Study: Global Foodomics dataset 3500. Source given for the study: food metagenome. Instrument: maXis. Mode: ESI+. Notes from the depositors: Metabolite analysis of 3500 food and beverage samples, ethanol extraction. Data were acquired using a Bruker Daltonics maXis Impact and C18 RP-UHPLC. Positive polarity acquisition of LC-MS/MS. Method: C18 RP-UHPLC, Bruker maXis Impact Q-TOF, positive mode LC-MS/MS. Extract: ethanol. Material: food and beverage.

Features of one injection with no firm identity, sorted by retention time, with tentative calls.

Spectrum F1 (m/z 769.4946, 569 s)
195.0024 | 100 (C3H9NaO6P+) / 769.5002 | 27 (precursor) / 597.4816 | 16 / 575.5034 | 10 (C37H67O4+) / 184.0735 | 10 / 598.4848 | 5 / 598.4060 | 5
-> Best ion formula, uncertain: C40H75NaO10P+.

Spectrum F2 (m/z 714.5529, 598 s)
262.2534 | 100 (C18H32N+) / 516.4804 | 28 / 263.2558 | 26 / 534.4898 | 18 / 280.2665 | 16 / 250.2535 | 11 (C17H32N+) / 517.4816 | 10 / 696.5441 | 8 / 504.4779 | 7 (C33H62NO2+) / 535.4822 | 6 (C38H63O+)
-> Tentatively the lipid HexCer 34:2;O3 (C40H75NO9, [M+H]+).

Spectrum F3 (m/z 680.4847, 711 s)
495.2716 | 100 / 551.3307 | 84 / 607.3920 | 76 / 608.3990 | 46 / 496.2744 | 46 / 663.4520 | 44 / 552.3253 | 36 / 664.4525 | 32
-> Best ion formula, uncertain: C42H67NO4P+. This scan alone may not settle the call.

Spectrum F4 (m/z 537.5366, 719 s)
282.2794 | 100 (C18H36NO+) / 299.3049 | 21 (C18H39N2O+) / 283.2822 | 21 / 281.2953 | 13 (C18H37N2+) / 300.3056 | 5 / 537.5356 | 4 (precursor)
-> [M+H]+ of C34H68N2O2; a weak lead is N-[2-(hexadecanoylamino)ethyl]hexadecanamide, CCCCCCCCCCCCCCCC(=O)NCCNC(=O)CCCCCCCCCCCCCCC or something close to it. Class: Fatty Acyls.
Candidates for C34H68N2O2 [M+H]+, with the chance of each: N-[2-(hexadecanoylamino)ethyl]hexadecanamide, CCCCCCCCCCCCCCCC(=O)NCCNC(=O)CCCCCCCCCCCCCCC (0.68) | something else (0.32)
